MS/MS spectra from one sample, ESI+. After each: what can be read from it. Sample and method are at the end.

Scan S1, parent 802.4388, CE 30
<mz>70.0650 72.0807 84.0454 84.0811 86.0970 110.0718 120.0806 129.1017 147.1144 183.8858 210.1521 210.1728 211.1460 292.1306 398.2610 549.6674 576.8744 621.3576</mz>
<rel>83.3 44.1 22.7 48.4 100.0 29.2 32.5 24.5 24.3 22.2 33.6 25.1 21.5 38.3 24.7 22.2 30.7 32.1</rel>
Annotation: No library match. Formula: undetermined. Fragments with one fitting formula: 120.0806 C8H10N+, 110.0718 C5H8N3+, 86.0970 C5H12N+, 84.0811 C5H10N+, 72.0807 C4H10N+, 70.0650 C4H8N+. Possible markers: 120.0806 (phenylalanine immonium), 110.0718 (histidine immonium), 86.0970 (leucine or isoleucine immonium). Retention 624 s.

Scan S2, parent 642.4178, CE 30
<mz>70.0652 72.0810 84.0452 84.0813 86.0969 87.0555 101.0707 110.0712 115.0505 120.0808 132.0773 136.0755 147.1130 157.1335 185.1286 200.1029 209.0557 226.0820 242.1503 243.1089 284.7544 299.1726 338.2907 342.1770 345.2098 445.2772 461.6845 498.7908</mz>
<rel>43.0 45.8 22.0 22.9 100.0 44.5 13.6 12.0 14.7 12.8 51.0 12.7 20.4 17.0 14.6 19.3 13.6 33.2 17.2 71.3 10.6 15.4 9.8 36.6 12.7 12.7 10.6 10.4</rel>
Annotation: C30H56N7O8+; most likely C30H55N7O8 as [M+H]+. No structure assigned. Class: Carboxylic acids and derivatives. This scan alone may not settle the call. (p = 0.90) The spectrum may be mixed. Retention 626 s.
Peak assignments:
- m/z 70.0652 C4H8N+
- m/z 72.0810 C4H10N+
- m/z 84.0452 C4H6NO+
- m/z 84.0813 C5H10N+
- m/z 86.0969 C5H12N+
- m/z 87.0555 C3H7N2O+
- m/z 101.0707 C4H9N2O+
- m/z 110.0712 C5H8N3+
- m/z 115.0505 C4H7N2O2+
- m/z 120.0808 C8H10N+
- m/z 132.0773 C4H10N3O2+
- m/z 136.0755 C8H10NO+
- m/z 147.1130 C6H15N2O2+
- m/z 157.1335 C8H17N2O+
- m/z 185.1286 C9H17N2O2+
- m/z 200.1029 C8H14N3O3+
- m/z 209.0557 C9H9N2O4+
- m/z 226.0820 C9H12N3O4+
- m/z 242.1503 C11H20N3O3+
- m/z 243.1089 C9H15N4O4+
- m/z 338.2907 C18H36N5O+
- m/z 342.1770 C14H24N5O5+
- m/z 345.2098 C10H29N6O7+
- m/z 445.2772 C19H37N6O6+ loss of C11H19NO2

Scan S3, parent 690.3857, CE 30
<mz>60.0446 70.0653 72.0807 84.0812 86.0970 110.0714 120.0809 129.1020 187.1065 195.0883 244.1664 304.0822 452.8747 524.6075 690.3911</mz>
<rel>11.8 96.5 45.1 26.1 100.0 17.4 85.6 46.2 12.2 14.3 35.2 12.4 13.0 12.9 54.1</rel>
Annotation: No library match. Formula: undetermined. Fragments with one fitting formula: 129.1020 C6H13N2O+, 120.0809 C8H10N+, 110.0714 C5H8N3+, 86.0970 C5H12N+, 84.0812 C5H10N+, 72.0807 C4H10N+, 70.0653 C4H8N+, 60.0446 C2H6NO+. Possible markers: 120.0809 (phenylalanine immonium), 110.0714 (histidine immonium), 86.0970 (leucine or isoleucine immonium). The spectrum may be mixed. Retention 629 s.

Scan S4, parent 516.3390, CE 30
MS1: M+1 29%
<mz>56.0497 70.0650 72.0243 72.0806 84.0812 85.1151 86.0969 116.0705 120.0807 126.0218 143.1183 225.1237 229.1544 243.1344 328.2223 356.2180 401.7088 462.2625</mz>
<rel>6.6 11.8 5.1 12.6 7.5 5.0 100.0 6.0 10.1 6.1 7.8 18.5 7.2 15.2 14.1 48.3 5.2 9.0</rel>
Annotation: Tentative composition C24H46N5O7+. This spectrum alone may not be enough to confirm it. (p = 0.73). Retention 630 s.
Peak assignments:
- m/z 56.0497 C3H6N+
- m/z 70.0650 C4H8N+
- m/z 72.0806 C4H10N+
- m/z 84.0812 C5H10N+
- m/z 86.0969 C5H12N+
- m/z 116.0705 C5H10NO2+
- m/z 120.0807 C8H10N+
- m/z 143.1183 C7H15N2O+
- m/z 225.1237 C11H17N2O3+
- m/z 229.1544 C11H21N2O3+
- m/z 243.1344 C11H19N2O4+
- m/z 356.2180 C17H30N3O5+ loss of C7H16N2O2

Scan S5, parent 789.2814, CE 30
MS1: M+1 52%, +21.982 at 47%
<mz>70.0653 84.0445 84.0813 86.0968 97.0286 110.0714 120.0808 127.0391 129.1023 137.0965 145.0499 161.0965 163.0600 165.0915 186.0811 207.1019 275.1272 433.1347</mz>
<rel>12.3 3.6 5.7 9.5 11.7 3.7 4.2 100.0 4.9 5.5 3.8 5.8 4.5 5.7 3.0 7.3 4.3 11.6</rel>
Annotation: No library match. Formula: undetermined. Fragments with one fitting formula: 165.0915 C10H13O2+, 137.0965 C9H13O+, 127.0391 C6H7O3+, 97.0286 C5H5O2+, 86.0968 C5H12N+, 84.0813 C5H10N+, 70.0653 C4H8N+. Retention 632 s.

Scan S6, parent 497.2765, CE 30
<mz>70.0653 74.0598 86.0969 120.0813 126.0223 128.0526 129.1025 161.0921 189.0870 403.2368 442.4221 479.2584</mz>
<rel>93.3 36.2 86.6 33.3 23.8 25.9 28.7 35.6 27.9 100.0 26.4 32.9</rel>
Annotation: Tentative composition C22H42N4NaO5S+. This ion alone may not settle the call. (p = 0.74). Retention 632 s.
Peak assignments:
- m/z 70.0653 C4H8N+
- m/z 74.0598 C3H8NO+
- m/z 86.0969 C5H12N+
- m/z 120.0813 C8H10N+
- m/z 126.0223 C2H8NO3S+
- m/z 128.0526 C6H10NS+
- m/z 129.1025 C6H13N2O+
- m/z 161.0921 C6H13N2O3+
- m/z 189.0870 C7H13N2O4+

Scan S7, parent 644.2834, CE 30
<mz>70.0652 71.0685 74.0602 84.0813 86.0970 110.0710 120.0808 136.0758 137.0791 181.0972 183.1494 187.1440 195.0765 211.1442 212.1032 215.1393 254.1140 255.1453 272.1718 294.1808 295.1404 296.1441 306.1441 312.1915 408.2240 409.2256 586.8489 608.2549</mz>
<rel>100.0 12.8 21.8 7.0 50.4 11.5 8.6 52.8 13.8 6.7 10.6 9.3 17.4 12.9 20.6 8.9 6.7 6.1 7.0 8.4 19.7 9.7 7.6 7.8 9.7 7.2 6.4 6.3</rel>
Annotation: C31H40N5O10+; most likely C31H39N5O10 as [M+H]+. No structure assigned. The selected precursor is its M+2 isotope peak. (p = 0.73) The spectrum may be mixed. Retention 632 s.

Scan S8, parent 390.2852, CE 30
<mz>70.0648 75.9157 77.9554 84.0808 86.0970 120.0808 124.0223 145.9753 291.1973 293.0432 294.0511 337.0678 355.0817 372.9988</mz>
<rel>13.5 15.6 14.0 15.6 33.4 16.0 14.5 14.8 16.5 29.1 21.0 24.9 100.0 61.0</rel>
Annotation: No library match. Formula: undetermined. Fragments with one fitting formula: 120.0808 C8H10N+, 86.0970 C5H12N+, 84.0808 C5H10N+, 70.0648 C4H8N+. Possible markers: 120.0808 (phenylalanine immonium), 86.0970 (leucine or isoleucine immonium), 84.0808 (lysine or pipecolate immonium). The spectrum may be mixed. Retention 633 s.

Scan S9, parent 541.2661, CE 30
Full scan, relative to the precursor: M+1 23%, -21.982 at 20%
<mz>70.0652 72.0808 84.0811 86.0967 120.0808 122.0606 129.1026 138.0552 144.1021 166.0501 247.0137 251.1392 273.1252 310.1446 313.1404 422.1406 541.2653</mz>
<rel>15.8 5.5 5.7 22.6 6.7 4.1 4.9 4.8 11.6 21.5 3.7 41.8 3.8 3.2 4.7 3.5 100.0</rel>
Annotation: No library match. Tentative formulas, best first: C28H37N4O7+ 0.35. Fragments with one fitting formula: 144.1021 C7H14NO2+, 138.0552 C7H8NO2+, 129.1026 C6H13N2O+, 122.0606 C7H8NO+, 120.0808 C8H10N+, 86.0967 C5H12N+, 84.0811 C5H10N+, 72.0808 C4H10N+, 70.0652 C4H8N+. Possible markers: 120.0808 (phenylalanine immonium), 86.0967 (leucine or isoleucine immonium), 70.0652 (proline immonium). Retention 636 s.

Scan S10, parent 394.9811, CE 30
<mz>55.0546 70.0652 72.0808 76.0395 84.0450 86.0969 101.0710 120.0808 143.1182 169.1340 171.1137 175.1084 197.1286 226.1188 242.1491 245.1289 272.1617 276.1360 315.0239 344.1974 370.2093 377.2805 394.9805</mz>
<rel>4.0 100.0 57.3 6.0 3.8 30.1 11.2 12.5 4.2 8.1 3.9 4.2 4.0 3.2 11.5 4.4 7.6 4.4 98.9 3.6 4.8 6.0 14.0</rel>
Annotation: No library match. Formula: undetermined. Neutral losses: SO3 to 315.0239. Fragments with one fitting formula: 169.1340 C9H17N2O+, 120.0808 C8H10N+, 101.0710 C4H9N2O+, 86.0969 C5H12N+, 76.0395 C2H6NO2+, 72.0808 C4H10N+, 70.0652 C4H8N+. Possible markers: 86.0969 (leucine or isoleucine immonium), 70.0652 (proline immonium). The spectrum may be mixed. Retention 636 s.

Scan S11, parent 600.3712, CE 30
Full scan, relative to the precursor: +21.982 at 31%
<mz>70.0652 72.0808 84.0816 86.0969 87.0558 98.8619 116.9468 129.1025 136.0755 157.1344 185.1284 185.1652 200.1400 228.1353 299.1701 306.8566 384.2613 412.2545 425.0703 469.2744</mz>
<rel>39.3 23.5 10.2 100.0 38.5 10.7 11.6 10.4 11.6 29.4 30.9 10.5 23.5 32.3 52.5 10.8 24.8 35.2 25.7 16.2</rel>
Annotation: Tentative composition C27H50N7O8+. This spectrum alone may not be enough to confirm it. (p = 0.78). Retention 640 s.
Peak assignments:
- m/z 70.0652 C4H8N+
- m/z 72.0808 C4H10N+
- m/z 84.0816 C5H10N+
- m/z 86.0969 C5H12N+
- m/z 87.0558 C3H7N2O+
- m/z 129.1025 C6H13N2O+
- m/z 136.0755 C8H10NO+
- m/z 157.1344 C8H17N2O+
- m/z 185.1284 C9H17N2O2+
- m/z 185.1652 C10H21N2O+
- m/z 200.1400 C9H18N3O2+
- m/z 228.1353 C10H18N3O3+
- m/z 299.1701 C12H27O8+
- m/z 384.2613 C18H34N5O4+
- m/z 412.2545 C19H34N5O5+ loss of C8H16N2O3

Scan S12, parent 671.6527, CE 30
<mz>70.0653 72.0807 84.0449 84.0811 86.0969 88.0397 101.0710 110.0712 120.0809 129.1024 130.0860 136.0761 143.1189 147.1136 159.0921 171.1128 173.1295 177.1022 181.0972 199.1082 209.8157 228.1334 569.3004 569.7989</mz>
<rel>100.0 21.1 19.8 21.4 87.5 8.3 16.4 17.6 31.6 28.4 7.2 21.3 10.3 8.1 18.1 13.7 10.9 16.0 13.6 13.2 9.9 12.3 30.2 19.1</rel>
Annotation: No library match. Formula: undetermined. Fragments with one fitting formula: 171.1128 C8H15N2O2+, 159.0921 C10H11N2+, 136.0761 C8H10NO+, 130.0860 C6H12NO2+, 129.1024 C6H13N2O+, 120.0809 C8H10N+, 110.0712 C5H8N3+, 101.0710 C4H9N2O+, 88.0397 C3H6NO2+, 86.0969 C5H12N+, 84.0811 C5H10N+, 84.0449 C4H6NO+, 72.0807 C4H10N+, 70.0653 C4H8N+. Possible markers: 159.0921 (tryptophan immonium), 136.0761 (tyrosine immonium), 120.0809 (phenylalanine immonium). The spectrum may be mixed. Retention 641 s.

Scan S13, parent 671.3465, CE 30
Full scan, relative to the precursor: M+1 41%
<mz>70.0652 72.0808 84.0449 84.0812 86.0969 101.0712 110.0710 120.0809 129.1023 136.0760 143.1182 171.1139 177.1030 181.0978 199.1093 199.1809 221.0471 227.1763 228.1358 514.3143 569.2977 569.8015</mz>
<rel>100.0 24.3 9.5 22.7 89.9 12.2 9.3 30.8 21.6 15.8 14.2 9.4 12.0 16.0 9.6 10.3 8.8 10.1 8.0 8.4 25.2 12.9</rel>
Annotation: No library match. Formula: undetermined. Fragments with one fitting formula: 143.1182 C7H15N2O+, 136.0760 C8H10NO+, 129.1023 C6H13N2O+, 120.0809 C8H10N+, 110.0710 C5H8N3+, 101.0712 C4H9N2O+, 86.0969 C5H12N+, 84.0812 C5H10N+, 84.0449 C4H6NO+, 72.0808 C4H10N+, 70.0652 C4H8N+. Possible markers: 136.0760 (tyrosine immonium), 120.0809 (phenylalanine immonium), 86.0969 (leucine or isoleucine immonium). Retention 642 s.

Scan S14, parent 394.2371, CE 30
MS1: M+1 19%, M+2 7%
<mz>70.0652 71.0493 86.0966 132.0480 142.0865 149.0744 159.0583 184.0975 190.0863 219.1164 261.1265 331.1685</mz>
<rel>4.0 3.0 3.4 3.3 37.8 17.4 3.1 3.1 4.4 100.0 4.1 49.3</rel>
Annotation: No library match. Tentative formulas, best first: C17H36N3O5S+ 0.50; C25H32NO3+ 0.26. If right, neutral C17H35N3O5S, [M+H]+. Assuming C17H36N3O5S+: main product ions: 331.1685 C15H27N2O4S+, 261.1265 C11H21N2O3S+, 219.1164 C9H19N2O2S+, 190.0863 C11H12NO2+, 149.0744 C5H13N2OS+, 142.0865 C7H12NO2+. Retention 642 s.

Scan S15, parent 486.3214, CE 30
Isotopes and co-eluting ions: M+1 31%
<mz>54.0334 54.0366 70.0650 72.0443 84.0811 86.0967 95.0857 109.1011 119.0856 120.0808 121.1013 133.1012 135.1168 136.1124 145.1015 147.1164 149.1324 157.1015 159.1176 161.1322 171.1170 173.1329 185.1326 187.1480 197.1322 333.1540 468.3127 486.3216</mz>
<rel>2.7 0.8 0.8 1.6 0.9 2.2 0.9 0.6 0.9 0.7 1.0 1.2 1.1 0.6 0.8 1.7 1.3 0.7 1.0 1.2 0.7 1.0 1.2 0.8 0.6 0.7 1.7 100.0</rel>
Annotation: C29H44NO5+; most likely C29H43NO5 as [M+H]+. No structure assigned. (p = 0.79). Retention 644 s.
Peak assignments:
- m/z 54.0334 C3H4N+
- m/z 70.0650 C4H8N+
- m/z 72.0443 C3H6NO+
- m/z 84.0811 C5H10N+
- m/z 86.0967 C5H12N+
- m/z 95.0857 C7H11+
- m/z 109.1011 C8H13+
- m/z 119.0856 C9H11+
- m/z 120.0808 C8H10N+
- m/z 121.1013 C9H13+
- m/z 133.1012 C10H13+
- m/z 135.1168 C10H15+
- m/z 136.1124 C9H14N+
- m/z 145.1015 C11H13+
- m/z 147.1164 C11H15+
- m/z 149.1324 C11H17+
- m/z 157.1015 C12H13+
- m/z 159.1176 C12H15+
- m/z 161.1322 C12H17+
- m/z 171.1170 C13H15+
- m/z 173.1329 C13H17+
- m/z 185.1326 C14H17+
- m/z 187.1480 C14H19+
- m/z 197.1322 C15H17+
- m/z 468.3127 C29H42NO4+ loss of H2O
- m/z 486.3216 precursor

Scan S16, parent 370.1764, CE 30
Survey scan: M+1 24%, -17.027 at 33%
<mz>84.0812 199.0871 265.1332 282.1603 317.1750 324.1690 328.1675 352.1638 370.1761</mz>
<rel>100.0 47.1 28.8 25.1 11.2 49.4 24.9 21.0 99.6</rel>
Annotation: Tentative composition C20H24N3O4+. (p = 0.85). Retention 646 s.
Peak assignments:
- m/z 84.0812 C5H10N+
- m/z 199.0871 C12H11N2O+ loss of C8H13NO3
- m/z 265.1332 C17H17N2O+ loss of C3H7NO3
- m/z 282.1603 C17H20N3O+ loss of C3H4O3
- m/z 370.1761 precursor

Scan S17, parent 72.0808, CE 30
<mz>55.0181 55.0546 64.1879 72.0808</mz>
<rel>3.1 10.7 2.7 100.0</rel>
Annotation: Composition C4H10N+; not identified further. (p = 1.00). Retention 647 s.
Peak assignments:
- m/z 55.0546 C4H7+ loss of NH3
- m/z 72.0808 precursor

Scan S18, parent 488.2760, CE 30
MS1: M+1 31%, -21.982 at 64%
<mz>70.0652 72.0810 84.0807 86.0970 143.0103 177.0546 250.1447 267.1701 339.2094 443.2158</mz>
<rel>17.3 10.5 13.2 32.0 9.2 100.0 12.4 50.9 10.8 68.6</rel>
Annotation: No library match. Formula: undetermined. Fragments with one fitting formula: 86.0970 C5H12N+, 84.0807 C5H10N+, 72.0810 C4H10N+, 70.0652 C4H8N+. Possible markers: 86.0970 (leucine or isoleucine immonium), 70.0652 (proline immonium). Retention 649 s.

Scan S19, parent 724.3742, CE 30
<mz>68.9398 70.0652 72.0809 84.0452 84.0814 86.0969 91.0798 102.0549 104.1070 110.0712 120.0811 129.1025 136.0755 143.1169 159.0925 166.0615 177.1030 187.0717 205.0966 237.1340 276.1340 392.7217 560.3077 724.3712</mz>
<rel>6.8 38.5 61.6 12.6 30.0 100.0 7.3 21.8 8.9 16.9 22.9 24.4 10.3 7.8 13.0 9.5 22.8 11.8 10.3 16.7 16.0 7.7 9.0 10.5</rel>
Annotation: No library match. Tentative formulas, best first: C27H59N5O15P+ 0.09. Fragments with one fitting formula: 136.0755 C8H10NO+, 129.1025 C6H13N2O+, 120.0811 C8H10N+, 110.0712 C5H8N3+, 104.1070 C5H14NO+, 102.0549 C4H8NO2+, 86.0969 C5H12N+, 84.0814 C5H10N+, 72.0809 C4H10N+, 70.0652 C4H8N+. Possible markers: 120.0811 (phenylalanine immonium), 110.0712 (histidine immonium), 86.0969 (leucine or isoleucine immonium). The spectrum may be mixed. Retention 651 s.

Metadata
MS platform: Thermo Q Exactive Orbitrap
Run type: pooled QC
Run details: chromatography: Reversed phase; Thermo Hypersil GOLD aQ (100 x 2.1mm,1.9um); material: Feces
Dataset: An anaerobic pathogen operates oxidative metabolism to colonize the inflamed intestine
Repository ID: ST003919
